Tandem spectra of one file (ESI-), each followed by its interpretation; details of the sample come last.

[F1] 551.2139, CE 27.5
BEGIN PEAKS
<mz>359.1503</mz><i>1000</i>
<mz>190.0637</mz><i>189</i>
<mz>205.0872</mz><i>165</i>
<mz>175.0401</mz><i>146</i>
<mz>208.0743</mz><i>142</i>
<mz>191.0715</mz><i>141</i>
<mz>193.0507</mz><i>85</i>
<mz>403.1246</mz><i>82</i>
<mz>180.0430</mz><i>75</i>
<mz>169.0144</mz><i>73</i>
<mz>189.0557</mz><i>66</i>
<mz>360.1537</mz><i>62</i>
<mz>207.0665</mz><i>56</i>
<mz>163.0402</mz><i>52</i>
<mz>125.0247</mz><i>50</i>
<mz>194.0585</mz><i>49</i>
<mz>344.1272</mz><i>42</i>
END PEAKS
Tentatively COc1cc(CC2COC(c3cc(OC)c(OC4OC(CO)C(O)C(O)C4O)c(OC)c3)C2CO)ccc1O or a related isomer (C27H36O12, [M-H]-). (p = 0.51).
Peak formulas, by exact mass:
  403.1246 = C17H23O11-
  359.1503 = C20H23O6-
  208.0743 = C11H12O4-•
  207.0665 = C11H11O4-
  205.0872 = C12H13O3-
  193.0507 = C10H9O4-
  191.0715 = C11H11O3-
  190.0637 = C11H10O3-•
  189.0557 = C11H9O3-
  175.0401 = C10H7O3-
  169.0144 = C7H5O5-
  163.0402 = C9H7O3-
  125.0247 = C6H5O3-

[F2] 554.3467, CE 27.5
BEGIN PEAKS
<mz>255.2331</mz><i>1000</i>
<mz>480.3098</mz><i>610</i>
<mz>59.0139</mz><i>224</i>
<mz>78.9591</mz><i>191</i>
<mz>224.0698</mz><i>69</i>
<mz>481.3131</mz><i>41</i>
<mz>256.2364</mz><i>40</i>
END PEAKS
Likely the lipid LPC 16:0 (C24H50NO7P, [M+CH3COO]-). (p = 0.76).
Peak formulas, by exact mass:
  480.3098 = C23H47NO7P-
  255.2331 = C16H31O2-
  224.0698 = C7H15NO5P-
  78.9591 = O3P-
  59.0139 = C2H3O2-

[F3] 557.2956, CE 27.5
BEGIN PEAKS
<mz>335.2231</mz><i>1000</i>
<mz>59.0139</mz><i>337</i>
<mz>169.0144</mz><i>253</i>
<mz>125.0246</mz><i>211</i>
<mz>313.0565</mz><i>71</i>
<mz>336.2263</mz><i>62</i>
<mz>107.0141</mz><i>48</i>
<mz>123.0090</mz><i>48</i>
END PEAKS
Ion C28H45O11-, likely [M+CH3COO]- of C26H42O9; structure open. Class: Prenol lipids. (p = 0.87).
Peak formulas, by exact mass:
  335.2231 = C20H31O4-
  313.0565 = C13H13O9-
  169.0144 = C7H5O5-
  125.0246 = C6H5O3-
  59.0139 = C2H3O2-

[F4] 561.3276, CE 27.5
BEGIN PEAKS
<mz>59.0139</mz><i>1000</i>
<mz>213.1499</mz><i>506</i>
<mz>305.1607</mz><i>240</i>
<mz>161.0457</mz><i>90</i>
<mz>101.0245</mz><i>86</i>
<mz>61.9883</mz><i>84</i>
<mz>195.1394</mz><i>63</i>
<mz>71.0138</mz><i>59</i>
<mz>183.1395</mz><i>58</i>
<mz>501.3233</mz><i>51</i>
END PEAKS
Ion formula probably C28H49O11-. (p = 0.61).
Peak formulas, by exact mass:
  305.1607 = C14H25O7-
  213.1499 = C12H21O3-
  195.1394 = C12H19O2-
  183.1395 = C11H19O2-
  161.0457 = C6H9O5-
  101.0245 = C4H5O3-
  71.0138 = C3H3O2-
  59.0139 = C2H3O2-

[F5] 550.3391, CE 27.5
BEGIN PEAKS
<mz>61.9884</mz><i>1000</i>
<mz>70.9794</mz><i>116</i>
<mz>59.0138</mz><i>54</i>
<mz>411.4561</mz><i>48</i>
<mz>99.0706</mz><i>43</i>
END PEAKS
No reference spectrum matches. Formula candidates: C30H48NO8- (score 0.67, explains 62%). By mass alone: 59.0138 C2H3O2-.

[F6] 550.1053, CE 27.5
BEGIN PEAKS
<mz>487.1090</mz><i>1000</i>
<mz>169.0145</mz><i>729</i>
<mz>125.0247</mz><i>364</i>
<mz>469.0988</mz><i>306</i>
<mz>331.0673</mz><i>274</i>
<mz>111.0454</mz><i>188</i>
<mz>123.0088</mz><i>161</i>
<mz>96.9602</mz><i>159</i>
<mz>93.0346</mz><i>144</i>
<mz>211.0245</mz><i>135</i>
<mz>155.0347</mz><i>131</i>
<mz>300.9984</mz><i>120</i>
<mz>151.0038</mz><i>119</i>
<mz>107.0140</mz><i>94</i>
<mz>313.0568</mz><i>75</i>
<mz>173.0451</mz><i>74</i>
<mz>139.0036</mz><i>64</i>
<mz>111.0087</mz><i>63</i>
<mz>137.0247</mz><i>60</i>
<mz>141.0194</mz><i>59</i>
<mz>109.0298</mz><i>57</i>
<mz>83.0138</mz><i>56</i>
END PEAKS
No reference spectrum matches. No formula scored well. By mass alone: 141.0194 C6H5O4-, 125.0247 C6H5O3-, 111.0454 C6H7O2-, 111.0087 C5H3O3-, 109.0298 C6H5O2-, 93.0346 C6H5O-, 83.0138 C4H3O2-.

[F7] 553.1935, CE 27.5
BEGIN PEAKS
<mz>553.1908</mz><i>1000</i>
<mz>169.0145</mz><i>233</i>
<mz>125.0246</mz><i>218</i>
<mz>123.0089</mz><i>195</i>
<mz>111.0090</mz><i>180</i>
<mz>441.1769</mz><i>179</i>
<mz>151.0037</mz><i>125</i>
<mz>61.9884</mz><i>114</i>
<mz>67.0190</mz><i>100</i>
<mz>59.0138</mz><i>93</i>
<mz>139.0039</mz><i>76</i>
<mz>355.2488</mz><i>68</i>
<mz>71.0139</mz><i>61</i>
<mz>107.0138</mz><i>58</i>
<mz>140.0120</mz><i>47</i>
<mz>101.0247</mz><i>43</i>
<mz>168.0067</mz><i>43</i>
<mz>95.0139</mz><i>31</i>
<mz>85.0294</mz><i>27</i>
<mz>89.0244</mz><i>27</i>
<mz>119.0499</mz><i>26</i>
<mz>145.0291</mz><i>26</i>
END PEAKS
Ion formula probably C26H33O13-. (p = 0.83).
Peak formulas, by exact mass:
  553.1908 = C26H33O13- (precursor)
  441.1769 = C21H29O10-
  169.0145 = C7H5O5-
  168.0067 = C7H4O5-•
  145.0291 = C9H5O2-
  140.0120 = C6H4O4-•
  125.0246 = C6H5O3-
  119.0499 = C8H7O-
  111.0090 = C5H3O3-
  101.0247 = C4H5O3-
  95.0139 = C5H3O2-
  89.0244 = C3H5O3-
  85.0294 = C4H5O2-
  71.0139 = C3H3O2-
  67.0190 = C4H3O-
  59.0138 = C2H3O2-

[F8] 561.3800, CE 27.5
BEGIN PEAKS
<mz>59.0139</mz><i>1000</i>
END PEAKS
Composition C33H53O7-; not identified further. (p = 0.99).
Peak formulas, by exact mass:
  59.0139 = C2H3O2-

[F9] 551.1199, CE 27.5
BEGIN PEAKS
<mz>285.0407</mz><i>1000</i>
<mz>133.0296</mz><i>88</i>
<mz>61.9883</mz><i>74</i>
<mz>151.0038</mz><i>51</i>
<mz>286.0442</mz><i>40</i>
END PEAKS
Ion C28H23O12-, likely [M-H]- of C28H24O12; structure open. (p = 0.83).
Peak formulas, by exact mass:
  285.0407 = C15H9O6-
  133.0296 = C8H5O2-

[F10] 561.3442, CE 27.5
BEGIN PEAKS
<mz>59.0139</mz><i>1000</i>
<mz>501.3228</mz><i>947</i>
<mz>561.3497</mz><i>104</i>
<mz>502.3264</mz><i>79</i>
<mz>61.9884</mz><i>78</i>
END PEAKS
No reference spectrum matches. No formula scored well. Losses from the precursor: C2H4O2 to 501.3228. By mass alone: 59.0139 C2H3O2-.

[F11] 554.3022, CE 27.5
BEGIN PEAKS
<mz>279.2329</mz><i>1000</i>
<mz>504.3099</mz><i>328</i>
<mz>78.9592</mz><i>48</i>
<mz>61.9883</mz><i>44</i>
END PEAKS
Likely the lipid LPC 18:2 (C26H50NO7P, [M+Cl]-). (p = 0.71).
Peak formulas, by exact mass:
  279.2329 = C18H31O2-

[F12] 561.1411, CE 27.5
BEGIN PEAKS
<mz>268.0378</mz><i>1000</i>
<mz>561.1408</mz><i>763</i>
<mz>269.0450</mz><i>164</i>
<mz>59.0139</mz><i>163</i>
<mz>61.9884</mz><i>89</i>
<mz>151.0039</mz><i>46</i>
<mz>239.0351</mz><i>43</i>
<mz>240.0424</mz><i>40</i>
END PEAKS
Ion C30H25O11-, likely [M-H]- of C30H26O11; structure open. Class: Flavonoids. (p = 0.82).
Peak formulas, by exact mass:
  561.1408 = C30H25O11- (precursor)
  268.0378 = C15H8O5-•
  59.0139 = C2H3O2-

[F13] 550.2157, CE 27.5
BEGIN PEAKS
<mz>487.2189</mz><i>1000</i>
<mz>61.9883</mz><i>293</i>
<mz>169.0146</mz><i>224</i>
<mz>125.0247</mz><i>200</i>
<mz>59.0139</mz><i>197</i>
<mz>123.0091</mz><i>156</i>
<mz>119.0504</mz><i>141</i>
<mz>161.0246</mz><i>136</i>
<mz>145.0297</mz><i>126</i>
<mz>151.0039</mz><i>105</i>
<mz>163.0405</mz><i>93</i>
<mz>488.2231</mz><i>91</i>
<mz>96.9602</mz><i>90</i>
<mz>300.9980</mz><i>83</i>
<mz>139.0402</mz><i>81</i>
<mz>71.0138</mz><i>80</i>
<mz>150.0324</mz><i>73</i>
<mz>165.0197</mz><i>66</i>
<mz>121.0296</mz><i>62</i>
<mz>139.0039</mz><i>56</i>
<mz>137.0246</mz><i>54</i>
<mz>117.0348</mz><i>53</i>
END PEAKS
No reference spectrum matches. Formula candidates: C23H36NO14- (score 0.32, explains 88%). By mass alone: 139.0402 C7H7O3-, 125.0247 C6H5O3-, 71.0138 C3H3O2-, 59.0139 C2H3O2-.

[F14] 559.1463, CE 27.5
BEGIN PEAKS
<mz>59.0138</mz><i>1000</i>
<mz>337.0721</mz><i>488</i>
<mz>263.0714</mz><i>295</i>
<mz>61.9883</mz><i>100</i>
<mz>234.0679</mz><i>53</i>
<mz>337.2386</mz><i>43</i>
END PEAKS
Ion formula probably C27H27O13-. (p = 0.70).
Peak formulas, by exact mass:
  337.0721 = C19H13O6-
  263.0714 = C17H11O3-
  59.0138 = C2H3O2-

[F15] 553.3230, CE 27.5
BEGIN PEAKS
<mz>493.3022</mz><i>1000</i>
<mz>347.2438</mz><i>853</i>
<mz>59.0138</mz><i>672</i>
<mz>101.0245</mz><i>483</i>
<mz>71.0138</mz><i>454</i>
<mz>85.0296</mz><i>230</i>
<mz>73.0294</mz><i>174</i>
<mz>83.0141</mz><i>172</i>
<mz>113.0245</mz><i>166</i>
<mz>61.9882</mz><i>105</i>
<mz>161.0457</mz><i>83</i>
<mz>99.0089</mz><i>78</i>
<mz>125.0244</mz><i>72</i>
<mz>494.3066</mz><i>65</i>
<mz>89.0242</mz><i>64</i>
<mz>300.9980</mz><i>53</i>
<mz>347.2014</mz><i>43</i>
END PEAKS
Ion formula probably C26H49O12-. (p = 0.79).
Peak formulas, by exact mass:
  493.3022 = C24H45O10-
  347.2438 = C18H35O6-
  161.0457 = C6H9O5-
  125.0244 = C6H5O3-
  113.0245 = C5H5O3-
  101.0245 = C4H5O3-
  99.0089 = C4H3O3-
  89.0242 = C3H5O3-
  85.0296 = C4H5O2-
  83.0141 = C4H3O2-
  73.0294 = C3H5O2-
  71.0138 = C3H3O2-
  59.0138 = C2H3O2-

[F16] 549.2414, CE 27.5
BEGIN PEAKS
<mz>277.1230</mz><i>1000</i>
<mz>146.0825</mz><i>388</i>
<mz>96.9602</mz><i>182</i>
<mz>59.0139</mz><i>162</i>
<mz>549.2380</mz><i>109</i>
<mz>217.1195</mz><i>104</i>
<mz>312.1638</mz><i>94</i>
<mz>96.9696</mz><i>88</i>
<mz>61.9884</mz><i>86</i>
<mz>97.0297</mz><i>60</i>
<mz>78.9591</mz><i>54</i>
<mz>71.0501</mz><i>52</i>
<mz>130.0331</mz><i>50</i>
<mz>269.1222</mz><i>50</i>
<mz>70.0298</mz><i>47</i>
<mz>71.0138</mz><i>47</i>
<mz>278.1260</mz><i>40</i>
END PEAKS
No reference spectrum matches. No formula scored well. By mass alone: 146.0825 C6H12NO3-, 97.0297 C5H5O2-, 71.0501 C4H7O-, 59.0139 C2H3O2-.

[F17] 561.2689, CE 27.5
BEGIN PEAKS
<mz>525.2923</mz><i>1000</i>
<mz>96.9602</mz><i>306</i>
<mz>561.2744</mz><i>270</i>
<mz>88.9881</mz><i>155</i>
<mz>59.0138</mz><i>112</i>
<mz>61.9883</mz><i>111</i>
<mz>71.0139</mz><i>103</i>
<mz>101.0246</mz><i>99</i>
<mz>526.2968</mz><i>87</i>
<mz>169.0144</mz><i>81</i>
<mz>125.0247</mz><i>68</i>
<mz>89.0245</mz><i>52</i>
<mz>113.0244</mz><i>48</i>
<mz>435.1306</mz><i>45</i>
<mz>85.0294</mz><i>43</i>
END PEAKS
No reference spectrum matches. No formula scored well. Losses from the precursor: HCl to 525.2923. By mass alone: 125.0247 C6H5O3-, 101.0246 C4H5O3-, 89.0245 C3H5O3-, 71.0139 C3H3O2-, 59.0138 C2H3O2-.

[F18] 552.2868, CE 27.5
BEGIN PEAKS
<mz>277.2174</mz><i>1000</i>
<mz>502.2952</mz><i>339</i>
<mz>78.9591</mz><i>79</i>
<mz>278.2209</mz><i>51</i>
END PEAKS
A weak lead: LPC 18:3, C26H48NO7P, [M+Cl]-. (p = 0.60).
Peak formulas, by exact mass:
  277.2174 = C18H29O2-

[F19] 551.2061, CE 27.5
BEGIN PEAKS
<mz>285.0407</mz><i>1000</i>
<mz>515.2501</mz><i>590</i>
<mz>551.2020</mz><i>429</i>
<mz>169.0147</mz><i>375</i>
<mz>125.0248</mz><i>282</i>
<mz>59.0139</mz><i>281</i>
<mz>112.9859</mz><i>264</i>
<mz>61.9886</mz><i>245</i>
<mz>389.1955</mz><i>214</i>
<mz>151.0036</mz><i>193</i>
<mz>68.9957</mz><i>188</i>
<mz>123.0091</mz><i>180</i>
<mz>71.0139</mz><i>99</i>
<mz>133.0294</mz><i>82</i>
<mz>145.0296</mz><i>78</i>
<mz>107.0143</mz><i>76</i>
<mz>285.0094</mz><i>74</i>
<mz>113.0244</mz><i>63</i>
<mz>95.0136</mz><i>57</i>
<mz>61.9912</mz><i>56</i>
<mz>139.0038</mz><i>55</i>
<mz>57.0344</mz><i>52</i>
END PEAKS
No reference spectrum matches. No formula scored well. By mass alone: 125.0248 C6H5O3-, 113.0244 C5H5O3-, 95.0136 C5H3O2-, 71.0139 C3H3O2-, 59.0139 C2H3O2-, 57.0344 C3H5O-.

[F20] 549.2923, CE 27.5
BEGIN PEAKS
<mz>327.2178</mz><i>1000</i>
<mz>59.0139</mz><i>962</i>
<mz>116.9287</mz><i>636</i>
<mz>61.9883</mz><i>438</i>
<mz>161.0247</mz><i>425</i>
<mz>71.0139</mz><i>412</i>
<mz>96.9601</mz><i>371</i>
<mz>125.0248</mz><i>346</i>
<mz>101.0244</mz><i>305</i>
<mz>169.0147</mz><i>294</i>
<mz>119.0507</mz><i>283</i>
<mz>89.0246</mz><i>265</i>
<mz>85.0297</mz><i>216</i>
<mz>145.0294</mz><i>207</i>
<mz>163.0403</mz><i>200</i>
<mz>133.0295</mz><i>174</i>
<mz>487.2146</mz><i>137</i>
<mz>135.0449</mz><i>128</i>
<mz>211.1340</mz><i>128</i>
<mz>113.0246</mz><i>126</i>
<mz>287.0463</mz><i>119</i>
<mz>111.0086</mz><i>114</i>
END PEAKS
Ion formula probably C26H45O12-. (p = 0.77).
Peak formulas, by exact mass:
  327.2178 = C18H31O5-
  211.1340 = C12H19O3-
  169.0147 = C7H5O5-
  163.0403 = C9H7O3-
  161.0247 = C9H5O3-
  145.0294 = C9H5O2-
  135.0449 = C8H7O2-
  133.0295 = C8H5O2-
  125.0248 = C6H5O3-
  119.0507 = C8H7O-
  113.0246 = C5H5O3-
  111.0086 = C5H3O3-
  101.0244 = C4H5O3-
  89.0246 = C3H5O3-
  85.0297 = C4H5O2-
  71.0139 = C3H3O2-
  59.0139 = C2H3O2-

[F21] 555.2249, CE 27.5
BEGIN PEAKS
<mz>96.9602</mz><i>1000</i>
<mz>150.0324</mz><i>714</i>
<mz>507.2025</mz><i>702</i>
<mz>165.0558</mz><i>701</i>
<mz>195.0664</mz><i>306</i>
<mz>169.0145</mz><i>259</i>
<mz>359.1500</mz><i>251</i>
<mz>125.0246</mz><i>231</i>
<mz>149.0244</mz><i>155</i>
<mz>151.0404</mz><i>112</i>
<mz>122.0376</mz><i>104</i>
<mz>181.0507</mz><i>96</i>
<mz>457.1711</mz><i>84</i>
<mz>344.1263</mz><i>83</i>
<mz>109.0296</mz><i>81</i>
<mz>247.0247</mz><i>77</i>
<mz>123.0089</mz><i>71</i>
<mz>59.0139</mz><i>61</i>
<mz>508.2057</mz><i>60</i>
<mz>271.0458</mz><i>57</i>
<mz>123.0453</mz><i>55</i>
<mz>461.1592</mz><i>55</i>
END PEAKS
Composition C30H35O10-; not identified further. (p = 0.99).
Peak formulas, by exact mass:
  507.2025 = C29H31O8-
  359.1500 = C20H23O6-
  271.0458 = C11H11O8-
  247.0247 = C12H7O6-
  195.0664 = C10H11O4-
  181.0507 = C9H9O4-
  169.0145 = C7H5O5-
  165.0558 = C9H9O3-
  151.0404 = C8H7O3-
  150.0324 = C8H6O3-•
  149.0244 = C8H5O3-
  125.0246 = C6H5O3-
  123.0453 = C7H7O2-
  122.0376 = C7H6O2-•
  109.0296 = C6H5O2-
  59.0139 = C2H3O2-

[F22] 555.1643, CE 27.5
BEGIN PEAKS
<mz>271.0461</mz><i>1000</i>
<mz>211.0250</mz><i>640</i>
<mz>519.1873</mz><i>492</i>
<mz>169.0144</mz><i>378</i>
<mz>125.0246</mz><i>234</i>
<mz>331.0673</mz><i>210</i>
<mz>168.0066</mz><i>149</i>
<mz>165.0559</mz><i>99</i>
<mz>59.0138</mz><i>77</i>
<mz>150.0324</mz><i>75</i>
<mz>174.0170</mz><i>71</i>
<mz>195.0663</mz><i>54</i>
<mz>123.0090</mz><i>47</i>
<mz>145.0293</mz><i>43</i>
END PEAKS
Ion C26H32ClO11-, likely [M+Cl]- of C26H32O11; structure open. (p = 0.70).
Peak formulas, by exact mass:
  519.1873 = C26H31O11-
  331.0673 = C13H15O10-
  271.0461 = C11H11O8-
  211.0250 = C9H7O6-
  195.0663 = C10H11O4-
  169.0144 = C7H5O5-
  168.0066 = C7H4O5-•
  165.0559 = C9H9O3-
  145.0293 = C9H5O2-
  125.0246 = C6H5O3-
  59.0138 = C2H3O2-

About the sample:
Species named by the depositors: Punica granatum
Acquired on: Q Exactive
Study: Reference metabolome of Punica granatum, several tissues, redundant spectra removed
